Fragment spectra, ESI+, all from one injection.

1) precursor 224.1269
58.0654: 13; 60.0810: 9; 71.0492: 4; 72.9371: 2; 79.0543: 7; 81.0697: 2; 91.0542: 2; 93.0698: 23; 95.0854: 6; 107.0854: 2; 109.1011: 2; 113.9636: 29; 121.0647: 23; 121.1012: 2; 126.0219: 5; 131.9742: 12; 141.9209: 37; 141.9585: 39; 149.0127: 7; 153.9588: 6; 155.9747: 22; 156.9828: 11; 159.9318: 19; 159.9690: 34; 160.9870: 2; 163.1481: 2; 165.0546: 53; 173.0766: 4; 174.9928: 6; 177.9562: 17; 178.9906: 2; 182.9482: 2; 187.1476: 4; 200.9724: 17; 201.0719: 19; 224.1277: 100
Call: Tentative composition C12H18NO3+. Another ion of the same compound would help confirm this. Much of the strong signal is not assigned to this ion. It comes off at 229 s.

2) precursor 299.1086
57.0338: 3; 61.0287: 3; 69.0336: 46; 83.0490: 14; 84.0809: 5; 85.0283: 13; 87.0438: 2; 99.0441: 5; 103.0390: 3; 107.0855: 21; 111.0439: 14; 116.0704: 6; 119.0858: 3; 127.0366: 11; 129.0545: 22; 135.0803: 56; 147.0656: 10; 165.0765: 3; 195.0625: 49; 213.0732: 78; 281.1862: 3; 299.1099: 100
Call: [M+Na]+ of C12H20O7; best candidate, uncertain: 3R-[3R-(3R-Hydroxybutyryloxy)-butyryloxy)buteric acid, CC(O)CC(=O)OC(C)CC(=O)OC(C)CC(=O)O. It comes off at 230 s.
Peaks:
m/z 299.1099 C12H20NaO7+ precursor
m/z 213.0732 C8H14NaO5+ (C4H6O2 lost)
m/z 195.0625 C8H12NaO4+
m/z 147.0656 C6H11O4+
m/z 135.0803 C9H11O+
m/z 129.0545 C6H9O3+
m/z 127.0366 C4H8NaO3+
m/z 111.0439 C6H7O2+
m/z 107.0855 C8H11+
m/z 103.0390 C4H7O3+
m/z 99.0441 C5H7O2+
m/z 85.0283 C4H5O2+
m/z 83.0490 C5H7O+
m/z 69.0336 C4H5O+
m/z 57.0338 C3H5O+
Candidates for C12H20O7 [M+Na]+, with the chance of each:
70% 3R-[3R-(3R-Hydroxybutyryloxy)-butyryloxy)buteric acid, CC(O)CC(=O)OC(C)CC(=O)OC(C)CC(=O)O
30% other

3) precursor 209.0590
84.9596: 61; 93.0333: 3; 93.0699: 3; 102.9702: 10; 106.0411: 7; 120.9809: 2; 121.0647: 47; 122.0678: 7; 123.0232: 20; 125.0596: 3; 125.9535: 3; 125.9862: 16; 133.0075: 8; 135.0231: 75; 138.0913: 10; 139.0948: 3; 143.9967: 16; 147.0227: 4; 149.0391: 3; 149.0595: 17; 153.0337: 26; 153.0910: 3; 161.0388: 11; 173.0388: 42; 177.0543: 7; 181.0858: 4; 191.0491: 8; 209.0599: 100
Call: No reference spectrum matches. No confident formula. Precursor loses H2O to 191.0491, 2 H2O to 173.0388. Small ions: 121.0647 C8H9O+. It comes off at 231 s.

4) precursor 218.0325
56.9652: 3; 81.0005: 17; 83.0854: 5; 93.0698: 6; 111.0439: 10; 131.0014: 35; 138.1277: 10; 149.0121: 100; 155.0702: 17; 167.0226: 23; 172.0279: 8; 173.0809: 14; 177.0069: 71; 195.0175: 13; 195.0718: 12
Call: Likely metal adduct ion. It comes off at 232 s.

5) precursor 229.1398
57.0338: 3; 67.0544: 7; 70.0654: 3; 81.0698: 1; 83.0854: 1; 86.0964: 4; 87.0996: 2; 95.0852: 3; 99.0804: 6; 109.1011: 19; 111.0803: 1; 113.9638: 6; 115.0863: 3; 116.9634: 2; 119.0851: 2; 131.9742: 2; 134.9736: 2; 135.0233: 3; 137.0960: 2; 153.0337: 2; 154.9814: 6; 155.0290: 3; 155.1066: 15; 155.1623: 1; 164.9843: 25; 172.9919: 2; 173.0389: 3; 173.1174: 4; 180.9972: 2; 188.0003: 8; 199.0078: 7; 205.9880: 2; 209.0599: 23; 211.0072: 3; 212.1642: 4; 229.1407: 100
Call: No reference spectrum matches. No confident formula. It comes off at 233 s.

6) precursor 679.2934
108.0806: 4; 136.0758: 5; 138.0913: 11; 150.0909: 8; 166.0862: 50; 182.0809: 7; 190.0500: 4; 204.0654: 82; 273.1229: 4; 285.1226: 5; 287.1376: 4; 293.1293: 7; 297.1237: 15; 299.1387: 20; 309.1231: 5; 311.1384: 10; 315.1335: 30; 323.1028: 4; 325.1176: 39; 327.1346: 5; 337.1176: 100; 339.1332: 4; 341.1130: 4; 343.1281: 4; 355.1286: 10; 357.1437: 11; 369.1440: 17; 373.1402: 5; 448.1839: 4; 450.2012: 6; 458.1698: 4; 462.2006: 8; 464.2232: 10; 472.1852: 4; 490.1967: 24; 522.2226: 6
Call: [M+H]+ of C35H42N4O10; best candidate, uncertain: Hv-NCC-1, COC(=O)C1C(=O)c2c([nH]c(Cc3[nH]c(C=O)c(C)c3CCO)c2C)C1c1[nH]c(CC2NC(=O)C(C(O)CO)=C2C)c(C)c1CCC(=O)O. Likely class: Tetrapyrroles and derivatives. It comes off at 233 s.
Peaks:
m/z 522.2226 C28H32N3O7+
m/z 490.1967 C27H28N3O6+
m/z 472.1852 C27H26N3O5+
m/z 462.2006 C26H28N3O5+
m/z 458.1698 C26H24N3O5+
m/z 450.2012 C25H28N3O5+
m/z 373.1402 C19H21N2O6+
m/z 369.1440 C20H21N2O5+
m/z 357.1437 C19H21N2O5+
m/z 355.1286 C19H19N2O5+
m/z 341.1130 C18H17N2O5+
m/z 339.1332 C19H19N2O4+
m/z 337.1176 C19H17N2O4+
m/z 327.1346 C18H19N2O4+
m/z 325.1176 C18H17N2O4+
m/z 315.1335 C17H19N2O4+
m/z 311.1384 C18H19N2O3+
m/z 309.1231 C18H17N2O3+
m/z 299.1387 C17H19N2O3+
m/z 297.1237 C17H17N2O3+
m/z 293.1293 C18H17N2O2+
m/z 285.1226 C16H17N2O3+
m/z 273.1229 C15H17N2O3+
m/z 204.0654 C11H10NO3+
m/z 182.0809 C9H12NO3+
m/z 166.0862 C9H12NO2+
m/z 150.0909 C9H12NO+
m/z 138.0913 C8H12NO+
m/z 136.0758 C8H10NO+
Candidates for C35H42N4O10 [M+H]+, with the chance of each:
56% Hv-NCC-1, COC(=O)C1C(=O)c2c([nH]c(Cc3[nH]c(C=O)c(C)c3CCO)c2C)C1c1[nH]c(CC2NC(=O)C(C(O)CO)=C2C)c(C)c1CCC(=O)O
44% other

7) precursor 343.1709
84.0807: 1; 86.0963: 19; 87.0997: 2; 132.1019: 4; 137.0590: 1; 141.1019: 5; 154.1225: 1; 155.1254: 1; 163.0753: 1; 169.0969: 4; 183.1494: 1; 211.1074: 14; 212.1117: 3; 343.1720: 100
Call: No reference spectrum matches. Formula candidates: C13H23N6O5+ 0.33. Small ions: 141.1019 C7H13N2O+, 132.1019 C6H14NO2+, 86.0963 C5H12N+. Commonly read as 86.0963 (leucine or isoleucine immonium), though other structures fit. It comes off at 234 s.

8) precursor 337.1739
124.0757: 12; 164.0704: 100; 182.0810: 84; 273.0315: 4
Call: Tentative composition C17H25N2O5+. It comes off at 234 s.
Peaks:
m/z 182.0810 C9H12NO3+
m/z 164.0704 C9H10NO2+
m/z 124.0757 C7H10NO+

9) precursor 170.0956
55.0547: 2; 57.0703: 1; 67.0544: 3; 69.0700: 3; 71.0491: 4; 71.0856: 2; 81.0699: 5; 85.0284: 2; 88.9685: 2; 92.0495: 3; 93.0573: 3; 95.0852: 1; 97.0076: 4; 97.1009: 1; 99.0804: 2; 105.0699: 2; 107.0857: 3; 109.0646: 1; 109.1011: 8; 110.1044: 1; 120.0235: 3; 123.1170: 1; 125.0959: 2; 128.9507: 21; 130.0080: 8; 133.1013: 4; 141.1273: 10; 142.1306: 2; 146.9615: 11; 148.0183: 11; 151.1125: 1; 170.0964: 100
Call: Tentative composition C12H12N+. It comes off at 235 s.

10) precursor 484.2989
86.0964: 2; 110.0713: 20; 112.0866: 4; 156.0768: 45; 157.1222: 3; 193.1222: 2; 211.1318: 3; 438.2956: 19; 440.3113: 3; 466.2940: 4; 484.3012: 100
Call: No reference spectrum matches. Formula candidates: C24H42N3O7+ 0.57. The first would be C24H41N3O7 as [M+H]+. If C24H42N3O7+: fragment formulas: 440.3113 C23H42N3O5+, 438.2956 C23H40N3O5+, 193.1222 C12H17O2+, 157.1222 C9H17O2+, 156.0768 C6H10N3O2+, 112.0866 C5H10N3+, 110.0713 C5H8N3+. Precursor loses CH2O2 to 438.2956. It comes off at 235 s.

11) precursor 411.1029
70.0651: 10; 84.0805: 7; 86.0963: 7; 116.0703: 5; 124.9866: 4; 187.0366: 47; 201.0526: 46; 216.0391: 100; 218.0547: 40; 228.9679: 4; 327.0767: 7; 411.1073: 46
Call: Likely formula C20H20O8 ([M+Na]+, ion C20H20NaO8+). It comes off at 239 s.
Peaks:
m/z 411.1073 C20H20NaO8+ precursor
m/z 218.0547 C10H11NaO4+•
m/z 216.0391 C10H9NaO4+•
m/z 201.0526 C10H10NaO3+
m/z 187.0366 C9H8NaO3+
Candidates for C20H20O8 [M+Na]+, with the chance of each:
13% COc1cc(C(=O)C(CO)Oc2ccc(C=CC(=O)O)cc2OC)ccc1O (in silico)
4% COC1=C(O)C=CC(C=CC(=O)O)(Oc2ccc(C=CC(=O)O)cc2OC)C1
83% other

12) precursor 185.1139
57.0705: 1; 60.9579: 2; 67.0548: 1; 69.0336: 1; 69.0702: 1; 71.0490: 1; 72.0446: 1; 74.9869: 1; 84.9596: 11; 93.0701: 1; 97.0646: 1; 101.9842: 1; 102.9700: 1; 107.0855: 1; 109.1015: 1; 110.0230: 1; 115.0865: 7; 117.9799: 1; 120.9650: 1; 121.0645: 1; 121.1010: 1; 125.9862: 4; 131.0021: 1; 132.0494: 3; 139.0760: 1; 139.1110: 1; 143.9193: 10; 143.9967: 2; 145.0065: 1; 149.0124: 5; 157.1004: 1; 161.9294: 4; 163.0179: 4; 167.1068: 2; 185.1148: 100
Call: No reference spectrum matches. No confident formula. Small ions: 115.0865 C5H11N2O+, 57.0705 C4H9+. It comes off at 240 s.

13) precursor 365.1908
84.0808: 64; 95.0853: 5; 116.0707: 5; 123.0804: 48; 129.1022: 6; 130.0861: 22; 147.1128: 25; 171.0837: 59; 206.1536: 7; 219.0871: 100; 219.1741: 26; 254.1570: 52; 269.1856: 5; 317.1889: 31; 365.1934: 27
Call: Likely formula C16H32N2O3S2 ([M+H]+, ion C16H33N2O3S2+). Likely class: Carboxylic acids and derivatives. It comes off at 242 s.
Peaks:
m/z 365.1934 C16H33N2O3S2+ precursor
m/z 317.1889 C15H29N2O3S+ (CH4S lost)
m/z 269.1856 C14H25N2O3+ (C2H8S2 lost)
m/z 254.1570 C14H24NOS+
m/z 219.1741 C15H23O+
m/z 219.0871 C10H19OS2+
m/z 206.1536 C13H20NO+
m/z 171.0837 C9H15OS+
m/z 147.1128 C6H15N2O2+
m/z 130.0861 C6H12NO2+
m/z 129.1022 C6H13N2O+
m/z 123.0804 C8H11O+
m/z 116.0707 C5H10NO2+
m/z 95.0853 C7H11+
m/z 84.0808 C5H10N+
Candidates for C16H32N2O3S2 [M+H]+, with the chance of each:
18% CSCCC(CCCCC(=O)NCCCCC(N)C(=O)O)SC (in silico)
82% other

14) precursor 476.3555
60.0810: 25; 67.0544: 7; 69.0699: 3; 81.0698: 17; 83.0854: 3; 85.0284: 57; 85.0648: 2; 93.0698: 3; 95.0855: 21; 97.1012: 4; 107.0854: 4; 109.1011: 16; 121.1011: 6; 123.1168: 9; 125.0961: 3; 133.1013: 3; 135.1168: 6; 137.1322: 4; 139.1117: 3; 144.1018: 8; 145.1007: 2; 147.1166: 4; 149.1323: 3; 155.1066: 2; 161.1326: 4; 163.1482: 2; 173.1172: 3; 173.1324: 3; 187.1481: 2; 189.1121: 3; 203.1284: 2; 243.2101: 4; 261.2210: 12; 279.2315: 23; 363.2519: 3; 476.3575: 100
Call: A weak lead: CAR 18:0;O3, C25H49NO7, [M+H]+. It comes off at 245 s.
Peaks:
m/z 476.3575 C25H50NO7+ precursor
m/z 363.2519 C22H35O4+
m/z 261.2210 C18H29O+
m/z 243.2101 C18H27+
m/z 189.1121 C9H17O4+
m/z 187.1481 C14H19+
m/z 173.1324 C13H17+
m/z 173.1172 C9H17O3+
m/z 161.1326 C12H17+
m/z 149.1323 C11H17+
m/z 147.1166 C11H15+
m/z 144.1018 C7H14NO2+
m/z 139.1117 C9H15O+
m/z 137.1322 C10H17+
m/z 135.1168 C10H15+
m/z 133.1013 C10H13+
m/z 125.0961 C8H13O+
m/z 123.1168 C9H15+
m/z 121.1011 C9H13+
m/z 109.1011 C8H13+
m/z 107.0854 C8H11+
m/z 97.1012 C7H13+
m/z 95.0855 C7H11+
m/z 93.0698 C7H9+
m/z 85.0648 C5H9O+
m/z 85.0284 C4H5O2+
m/z 83.0854 C6H11+
m/z 81.0698 C6H9+
m/z 69.0699 C5H9+
m/z 67.0544 C5H7+
m/z 60.0810 C3H10N+

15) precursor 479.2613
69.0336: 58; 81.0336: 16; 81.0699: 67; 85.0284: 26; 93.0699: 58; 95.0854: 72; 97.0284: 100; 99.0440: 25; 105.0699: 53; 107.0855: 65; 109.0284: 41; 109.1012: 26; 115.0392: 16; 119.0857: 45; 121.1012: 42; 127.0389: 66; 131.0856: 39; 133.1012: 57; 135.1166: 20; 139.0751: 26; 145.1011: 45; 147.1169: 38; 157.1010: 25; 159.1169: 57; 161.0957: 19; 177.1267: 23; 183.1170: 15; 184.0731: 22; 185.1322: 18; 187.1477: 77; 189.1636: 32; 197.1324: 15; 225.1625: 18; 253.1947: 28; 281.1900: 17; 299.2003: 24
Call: Tentative composition C26H39O8+. It comes off at 246 s.
Peaks:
m/z 299.2003 C20H27O2+
m/z 281.1900 C20H25O+
m/z 253.1947 C19H25+
m/z 197.1324 C15H17+
m/z 189.1636 C14H21+
m/z 187.1477 C14H19+
m/z 185.1322 C14H17+
m/z 184.0731 C9H12O4+•
m/z 183.1170 C14H15+
m/z 177.1267 C12H17O+
m/z 161.0957 C11H13O+
m/z 159.1169 C12H15+
m/z 157.1010 C12H13+
m/z 147.1169 C11H15+
m/z 145.1011 C11H13+
m/z 139.0751 C8H11O2+
m/z 135.1166 C10H15+
m/z 133.1012 C10H13+
m/z 131.0856 C10H11+
m/z 127.0389 C6H7O3+
m/z 121.1012 C9H13+
m/z 119.0857 C9H11+
m/z 115.0392 C5H7O3+
m/z 109.1012 C8H13+
m/z 109.0284 C6H5O2+
m/z 107.0855 C8H11+
m/z 105.0699 C8H9+
m/z 99.0440 C5H7O2+
m/z 97.0284 C5H5O2+
m/z 95.0854 C7H11+
m/z 93.0699 C7H9+
m/z 85.0284 C4H5O2+
m/z 81.0699 C6H9+
m/z 81.0336 C5H5O+
m/z 69.0336 C4H5O+

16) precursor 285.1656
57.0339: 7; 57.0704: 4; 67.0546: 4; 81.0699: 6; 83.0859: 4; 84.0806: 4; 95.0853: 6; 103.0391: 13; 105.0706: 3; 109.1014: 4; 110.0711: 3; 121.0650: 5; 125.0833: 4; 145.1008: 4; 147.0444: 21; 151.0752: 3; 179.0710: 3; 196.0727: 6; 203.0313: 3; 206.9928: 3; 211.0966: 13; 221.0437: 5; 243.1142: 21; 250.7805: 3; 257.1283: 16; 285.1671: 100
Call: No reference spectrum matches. No confident formula. Small ions: 145.1008 C11H13+, 110.0711 C5H8N3+, 109.1014 C8H13+, 103.0391 C4H7O3+, 95.0853 C7H11+, 84.0806 C5H10N+, 83.0859 C6H11+, 81.0699 C6H9+, 67.0546 C5H7+, 57.0704 C4H9+, 57.0339 C3H5O+. Commonly read as 84.0806 (lysine or pipecolate immonium), though other structures fit. It comes off at 247 s.

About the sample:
Source: Ursus thibetanus
Acquired on: Q Exactive
Study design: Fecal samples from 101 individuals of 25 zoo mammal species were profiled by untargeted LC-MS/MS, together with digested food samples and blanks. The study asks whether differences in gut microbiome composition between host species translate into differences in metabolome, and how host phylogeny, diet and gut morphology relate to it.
Extract: 50% methanol
Method: LC-MS/MS, Q Exactive, DDA
Material: feces
Study: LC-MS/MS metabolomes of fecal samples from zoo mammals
